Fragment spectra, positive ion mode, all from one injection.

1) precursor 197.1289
intense, over 40% | 120.0803 [C8H10N+ (loss of C2H7NO2)]	197.1287 [precursor]
moderate, 10 to 40% | 84.0821 [C5H10N+]	103.0562
faint, up to 10% | 93.0680	98.0587 [C5H8NO+ (loss of C5H9NO)]	100.0755 [C5H10NO+ (loss of C5H7NO)]	101.1063 [C5H13N2+ (loss of C5H4O2)]	107.0755	113.0709 [C5H9N2O+ (loss of C5H8O)]	116.9746	119.1045	121.0814	121.0970 [C4H13N2O2+ (loss of C6H4)]	122.0840	124.1126	125.0966 [C8H13O+ (loss of C2H4N2O)]	126.0499	127.0864 [C6H11N2O+ (loss of C4H6O)]	129.1065	130.0845 [C6H12NO2+ (loss of C4H5N)]	147.9629	154.0673	159.1189	169.1283	170.1176 [C9H16NO2+ (loss of HCN)]	173.9776	187.0420
ID: Best ion formula, uncertain: C10H17N2O2+. (p = 0.58). It comes off at 51 s.

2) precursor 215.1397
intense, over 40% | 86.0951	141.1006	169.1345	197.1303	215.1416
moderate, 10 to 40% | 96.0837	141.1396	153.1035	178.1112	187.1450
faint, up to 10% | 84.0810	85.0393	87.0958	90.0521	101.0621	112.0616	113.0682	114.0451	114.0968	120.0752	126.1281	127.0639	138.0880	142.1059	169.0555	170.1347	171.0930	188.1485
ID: Losses from the precursor: CO to 187.1450, CH2O2 to 169.1345, C2H2O3 to 141.1396. By mass alone: 169.1345 C9H17N2O+, 141.1396 C8H17N2+, 126.1281 C8H16N+, 86.0951 C5H12N+, 85.0393 C3H5N2O+, 84.0810 C5H10N+. Formula: undetermined. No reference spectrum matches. It comes off at 48 s.

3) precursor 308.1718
intense, over 40% | 195.1127 [C10H15N2O2+]	308.1717 [precursor]
moderate, 10 to 40% | 125.0704 [C6H9N2O+]	167.1166 [C9H15N2O+]
faint, up to 10% | 84.0784	86.0955 [C5H12N+]	98.0591 [C5H8NO+]	122.0945 [C8H12N+]	131.0824	154.0718	166.0956	196.1186	287.0324
ID: Likely formula C14H21N5O3 ([M+H]+, ion C14H22N5O3+). (p = 0.81). It comes off at 37 s.

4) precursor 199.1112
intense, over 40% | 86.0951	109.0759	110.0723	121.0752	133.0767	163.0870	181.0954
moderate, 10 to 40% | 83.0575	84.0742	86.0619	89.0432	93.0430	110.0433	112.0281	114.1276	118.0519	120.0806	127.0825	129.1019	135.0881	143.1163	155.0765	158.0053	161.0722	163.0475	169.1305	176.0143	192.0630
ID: Formula: undetermined. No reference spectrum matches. It comes off at 34 s.

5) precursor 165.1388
intense, over 40% | 165.1387 [precursor]
moderate, 10 to 40% | 95.0602 [C5H7N2+ (loss of C5H10)]	120.0815 [C8H10N+ (loss of C2H7N)]
faint, up to 10% | 84.9592	85.0752 [C4H9N2+ (loss of C6H8)]	102.9682	103.0462	108.0820 [C7H10N+ (loss of C3H7N)]	119.9863	121.0102	121.0801	122.0803	124.0885	125.9956	130.0877	134.0577	136.0692	139.1197	146.0164	146.0517	158.0332	162.0591
ID: Best ion formula, uncertain: C10H17N2+. (p = 0.70). It comes off at 45 s.

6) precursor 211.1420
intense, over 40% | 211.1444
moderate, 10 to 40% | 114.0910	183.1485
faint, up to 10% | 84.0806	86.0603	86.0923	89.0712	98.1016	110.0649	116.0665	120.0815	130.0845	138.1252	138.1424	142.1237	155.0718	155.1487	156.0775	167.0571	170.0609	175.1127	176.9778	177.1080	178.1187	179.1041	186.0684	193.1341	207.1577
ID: Best ion formula, uncertain: C11H19N2O2+. This scan alone may not settle the call. It comes off at 37 s.

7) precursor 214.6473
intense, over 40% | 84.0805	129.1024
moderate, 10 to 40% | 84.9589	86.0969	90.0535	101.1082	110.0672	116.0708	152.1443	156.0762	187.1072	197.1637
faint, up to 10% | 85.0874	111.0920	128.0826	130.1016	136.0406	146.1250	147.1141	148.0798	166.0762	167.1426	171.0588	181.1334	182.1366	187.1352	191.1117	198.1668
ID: Formula: undetermined. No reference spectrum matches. It comes off at 39 s.

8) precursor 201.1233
intense, over 40% | 86.0960 [C5H12N+]	173.1272 [C8H17N2O2+ (loss of CO)]	201.1242 [precursor]
moderate, 10 to 40% | 132.1001 [C6H14NO2+ (loss of C3H3NO)]	155.1183 [C8H15N2O+ (loss of CH2O2)]
faint, up to 10% | 85.0388 [C3H5N2O+]	85.1075	87.1019	114.0920 [C6H12NO+ (loss of C3H5NO2)]	127.1239 [C7H15N2+ (loss of C2H2O3)]	128.1026	129.1067	138.0828	141.1014 [C7H13N2O+ (loss of C2H4O2)]	153.1018 [C8H13N2O+ (loss of CH4O2)]	156.0981	156.1403	157.0811	157.1059	157.1385	158.9666	159.0674	171.0723	174.1308	178.1250	180.1405	183.1100	185.1290
ID: Likely formula C9H16N2O3 ([M+H]+, ion C9H17N2O3+). Likely class: Carboxylic acids and derivatives. (p = 0.83). It comes off at 41 s.
Structure candidates for C9H16N2O3 [M+H]+, most likely first: CC(C)CC1N=C(O)C(CO)N=C1O (11%) | none of these (89%)

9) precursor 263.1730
intense, over 40% | 84.0797 [C5H10N+]	86.0963 [C5H12N+]	157.1326 [C8H17N2O+]	244.1660
moderate, 10 to 40% | 84.0455 [C4H6NO+]	87.0978	98.0593 [C5H8NO+]	110.0714	116.0701 [C5H10NO2+]	129.1003 [C6H13N2O+]	130.0863 [C6H12NO2+]	136.0760 [C8H10NO+]	147.1114 [C6H15N2O2+]	171.1139 [C8H15N2O2+ (loss of C7H8)]	185.1249	226.1507	227.1127	255.1370
faint, up to 10% | 119.0519	122.0889	124.0866	137.0750	138.0768	169.0615	219.1219	234.1217	245.1677	249.1193
ID: Best ion formula, uncertain: C15H23N2O2+. This scan alone may not settle the call. (p = 0.57). It comes off at 44 s.

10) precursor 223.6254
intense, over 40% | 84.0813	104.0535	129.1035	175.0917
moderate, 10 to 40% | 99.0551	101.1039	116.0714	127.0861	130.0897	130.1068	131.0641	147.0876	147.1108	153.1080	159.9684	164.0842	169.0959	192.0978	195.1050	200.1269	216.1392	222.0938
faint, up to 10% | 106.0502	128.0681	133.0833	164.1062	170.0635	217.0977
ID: Formula: undetermined. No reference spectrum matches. It comes off at 37 s.

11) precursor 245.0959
intense, over 40% | 181.0975 [C9H13N2O2+ (loss of CH4OS)]
moderate, 10 to 40% | 125.0708 [C6H9N2O+]	182.1012
faint, up to 10% | 129.1009	153.0995	245.0955 [precursor]
ID: [M+H]+ of C10H16N2O3S; a weak lead is Cyclo(L-Pro-OMet), C[S+]([O-])CCC1NC(=O)C2CCCN2C1=O or something close to it. Likely class: Carboxylic acids and derivatives. (p = 0.63). It comes off at 35 s.
Structure candidates for C10H16N2O3S [M+H]+, most likely first: Cyclo(L-Pro-OMet), C[S+]([O-])CCC1NC(=O)C2CCCN2C1=O (63%) | none of these (37%)

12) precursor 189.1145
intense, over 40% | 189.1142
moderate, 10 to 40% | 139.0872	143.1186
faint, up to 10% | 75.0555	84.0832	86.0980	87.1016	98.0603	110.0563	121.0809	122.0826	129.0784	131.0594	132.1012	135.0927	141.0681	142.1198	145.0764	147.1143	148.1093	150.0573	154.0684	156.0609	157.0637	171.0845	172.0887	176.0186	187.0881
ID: Best ion formula, uncertain: C10H13N4+. This scan alone may not settle the call. It comes off at 36 s.

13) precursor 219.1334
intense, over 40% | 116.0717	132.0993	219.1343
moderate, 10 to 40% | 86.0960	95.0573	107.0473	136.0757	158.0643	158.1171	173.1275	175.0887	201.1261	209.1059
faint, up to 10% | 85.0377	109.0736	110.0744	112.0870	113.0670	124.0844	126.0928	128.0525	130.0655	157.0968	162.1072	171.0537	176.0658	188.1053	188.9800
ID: Best ion formula, uncertain: C9H19N2O4+. It comes off at 36 s.

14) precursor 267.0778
intense, over 40% | 267.0772 [precursor]
moderate, 10 to 40% | 141.0646	203.0796 [C9H12N2NaO2+ (loss of CH4OS)]
faint, up to 10% | 75.0314	86.0978 [C5H12N+]	110.0685	116.0731	120.0818 [C8H10N+]	126.0551 [C6H8NO2+]	127.0429	134.0618 [C5H12NOS+]	136.0655	139.0856 [C7H11N2O+]	161.0763	163.0892 [C6H15N2OS+]	167.0865 [C8H16NaS+ (loss of C2N2O3)]	169.1349	171.1099	181.0976 [C9H13N2O2+ (loss of CH3NaOS)]	194.0980	199.1481	207.0922	221.0894 [C9H14N2NaO3+ (loss of CH2S)]	222.1208	227.1256	237.1205	248.1618	264.2523
ID: Likely formula C10H16N2O3S ([M+Na]+, ion C10H16N2NaO3S+). This ion alone may not settle the call. (p = 0.73). It comes off at 35 s.

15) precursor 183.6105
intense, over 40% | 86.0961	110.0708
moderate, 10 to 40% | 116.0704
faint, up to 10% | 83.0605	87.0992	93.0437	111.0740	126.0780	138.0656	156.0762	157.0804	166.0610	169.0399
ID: Formula: undetermined. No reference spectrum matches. It comes off at 33 s.

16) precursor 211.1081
intense, over 40% | 113.1062 [C6H13N2+ (loss of C4H2O3)]	141.1026 [C7H13N2O+ (loss of C3H2O2)]	169.0971 [C8H13N2O2+ (loss of C2H2O)]	211.1110
moderate, 10 to 40% | 85.0385 [C3H5N2O+]	86.0942	98.0594 [C5H8NO+]	110.0696	113.0336 [C4H5N2O2+ (loss of C6H10O)]	114.0907 [C6H12NO+ (loss of C4H3NO2)]	138.1271	154.0759	183.1507	194.0948
faint, up to 10% | 86.0325	96.0816 [C6H10N+]	97.0669	98.0380	98.0970 [C6H12N+]	106.9759	122.0663	123.0865	142.1087	175.1166	176.0774	183.1012	193.9160	194.1229
ID: Best ion formula, uncertain: C10H15N2O3+. (p = 0.63). It comes off at 47 s.

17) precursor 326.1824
intense, over 40% | 195.1131 [C10H15N2O2+]	326.1816 [precursor]
moderate, 10 to 40% | 167.1181 [C9H15N2O+]	238.1182 [C11H16N3O3+ (loss of C3H8N2O)]	280.1640
faint, up to 10% | 86.1004	90.0538	98.0615 [C5H8NO+]	102.0554 [C4H8NO2+]	123.0922	125.0724	136.0767 [C8H10NO+]	152.0789	166.0892	168.1214	170.0986	184.1082	197.0991	209.0890	212.1016 [C9H14N3O3+]	212.1384 [C10H18N3O2+]	215.1366	249.0876	262.1576	275.1012	303.0709	308.1635	319.1974
ID: Likely formula C14H23N5O4 ([M+H]+, ion C14H24N5O4+). Likely class: Carboxylic acids and derivatives. This scan alone may not settle the call. (p = 0.81). It comes off at 44 s.

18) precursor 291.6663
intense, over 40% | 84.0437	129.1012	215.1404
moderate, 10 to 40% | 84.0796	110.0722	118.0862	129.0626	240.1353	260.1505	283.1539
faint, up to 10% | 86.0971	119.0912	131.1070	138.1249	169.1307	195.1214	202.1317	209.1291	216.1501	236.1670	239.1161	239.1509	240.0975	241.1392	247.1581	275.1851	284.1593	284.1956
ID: By mass alone: 86.0971 C5H12N+, 84.0796 C5H10N+. Formula: undetermined. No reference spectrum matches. It comes off at 51 s.

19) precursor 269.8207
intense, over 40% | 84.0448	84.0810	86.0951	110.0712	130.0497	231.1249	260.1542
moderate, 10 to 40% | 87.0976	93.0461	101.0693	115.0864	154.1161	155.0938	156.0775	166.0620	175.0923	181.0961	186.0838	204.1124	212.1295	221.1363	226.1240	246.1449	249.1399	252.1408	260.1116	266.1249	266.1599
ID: Formula: undetermined. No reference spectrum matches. It comes off at 38 s.

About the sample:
Source given for the study: Escherichia coli
Mass spectrometer: maXis 4G
Extract: solid-phase extraction, methanol eluate
Medium: tryptic soy broth
Material: culture supernatant
Data set: AMG Bloom Attack
Keywords: bacteria, cultures, bloom
MassIVE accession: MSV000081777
